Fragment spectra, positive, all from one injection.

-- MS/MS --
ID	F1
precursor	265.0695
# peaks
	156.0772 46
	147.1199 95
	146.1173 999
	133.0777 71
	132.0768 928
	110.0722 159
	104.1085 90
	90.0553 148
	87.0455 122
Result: The ion is C9H14KN4O3+. This ion alone may not settle the call. Elutes at 0.2 min.
Peaks:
- 156.0772 C6H10N3O2+
- 132.0768 C4H10N3O2+
- 110.0722 C5H8N3+
- 90.0553 C3H8NO2+

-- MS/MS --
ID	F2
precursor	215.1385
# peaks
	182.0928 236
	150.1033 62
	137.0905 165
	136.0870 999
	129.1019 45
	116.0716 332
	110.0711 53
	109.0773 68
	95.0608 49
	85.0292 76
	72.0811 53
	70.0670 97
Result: The ion is C10H19N2O3+. This scan alone may not settle the call. Elutes at 0.4 min.

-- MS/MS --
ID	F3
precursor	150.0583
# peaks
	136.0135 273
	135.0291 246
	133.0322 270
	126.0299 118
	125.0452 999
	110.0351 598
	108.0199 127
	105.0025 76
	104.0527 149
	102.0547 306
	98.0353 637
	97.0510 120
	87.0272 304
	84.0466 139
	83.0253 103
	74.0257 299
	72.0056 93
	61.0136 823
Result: Ion formula probably C5H12NO2S+. Some main peaks are unassigned, so the spectrum may be mixed. Elutes at 0.3 min.

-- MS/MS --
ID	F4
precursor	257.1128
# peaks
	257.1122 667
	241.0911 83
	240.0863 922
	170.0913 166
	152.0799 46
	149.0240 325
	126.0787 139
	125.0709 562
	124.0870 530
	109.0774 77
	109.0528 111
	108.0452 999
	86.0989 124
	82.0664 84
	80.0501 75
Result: Mass differences fit NH3 to 240.0863, C5H8O4 to 125.0709. Fragments with one fitting formula: 124.0870 C6H10N3+, 108.0452 C6H6NO+, 80.0501 C5H6N+. No formula scored well. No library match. Elutes at 0.4 min.

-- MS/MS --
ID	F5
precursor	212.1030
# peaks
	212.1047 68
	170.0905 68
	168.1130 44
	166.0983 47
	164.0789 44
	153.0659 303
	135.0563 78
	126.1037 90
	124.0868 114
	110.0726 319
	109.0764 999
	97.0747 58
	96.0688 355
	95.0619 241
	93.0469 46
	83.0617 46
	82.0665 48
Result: Likely N-Acetyl-3-methylhistidine, CC(=O)NC(Cc1cncn1C)C(=O)O (C9H13N3O3, [M+H]+). Likely class: Carboxylic acids and derivatives. Elutes at 0.2 min.
Peaks:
- 212.1047 precursor
- 168.1130 C8H14N3O+ loss of CO2
- 166.0983 C8H12N3O+ loss of CH2O2
- 153.0659 C7H9N2O2+ from *C(Cc1cncn1C)C(=O)O
- 135.0563 C7H7N2O+ loss of C2H7NO2
- 126.1037 C6H12N3+ loss of C3H2O3
- 124.0868 C6H10N3+ loss of C3H4O3
- 110.0726 C5H8N3+ histidine immonium
- 109.0764 C6H9N2+
Possible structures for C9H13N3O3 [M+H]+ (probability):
- N-Acetyl-3-methylhistidine, CC(=O)NC(Cc1cncn1C)C(=O)O, p=77%
- N-Acetyl-1-methyl-histidine, CC(=O)NC(Cc1cn(C)cn1)C(=O)O, p=3%
- not listed, p=20%

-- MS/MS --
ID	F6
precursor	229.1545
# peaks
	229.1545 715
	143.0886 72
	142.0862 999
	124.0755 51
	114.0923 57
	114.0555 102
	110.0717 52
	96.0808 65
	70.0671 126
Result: Tentatively Tmap, CC(C(=O)N1CCCC1C(=O)[O-])[N+](C)(C)C (C11H21N2O3, [M]+). Elutes at 0.4 min.
Peaks:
- 229.1545 precursor
- 142.0862 C7H12NO2+ loss of C4H9NO
- 124.0755 C7H10NO+
- 114.0923 C6H12NO+
- 114.0555 C5H8NO2+
- 96.0808 C6H10N+
Possible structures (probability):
- Tmap, CC(C(=O)N1CCCC1C(=O)[O-])[N+](C)(C)C as [M]+, p=68%
- C[N+](C)(C)CCC(=O)N1CCCC1C(=O)O as [M]+ (in silico), p=3%
- not listed, p=29%

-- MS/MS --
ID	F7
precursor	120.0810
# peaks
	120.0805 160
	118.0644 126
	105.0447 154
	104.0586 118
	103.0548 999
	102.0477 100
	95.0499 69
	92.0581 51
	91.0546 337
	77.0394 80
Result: The ion is C8H10N+. This scan alone may not settle the call. Elutes at 0.5 min.
Peaks:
- 120.0805 precursor
- 103.0548 C8H7+ loss of NH3
- 91.0546 C7H7+ loss of CH3N
- 77.0394 C6H5+ loss of C2H5N

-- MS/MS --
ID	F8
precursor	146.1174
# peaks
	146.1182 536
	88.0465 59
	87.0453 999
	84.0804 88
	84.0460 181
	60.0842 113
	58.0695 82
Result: Ion formula probably C7H16NO2+. This scan alone may not settle the call. Elutes at 0.3 min.
Peaks:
- 146.1182 precursor
- 87.0453 C4H7O2+ loss of C3H9N
- 84.0804 C5H10N+ loss of C2H6O2
Possible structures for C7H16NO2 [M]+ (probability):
- Acetylcholine, CC(=O)OCC[N+](C)(C)C, p=46%
- Deoxycarnitine, C[N+](C)(C)CCCC(=O)O, p=8%
- not listed, p=46%

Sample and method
Source given for the study: food metagenome
Instrument: maXis
Sample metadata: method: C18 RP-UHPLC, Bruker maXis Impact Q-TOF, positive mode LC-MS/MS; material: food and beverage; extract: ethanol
Study: Global Foodomics dataset 3500
Keywords: food
MassIVE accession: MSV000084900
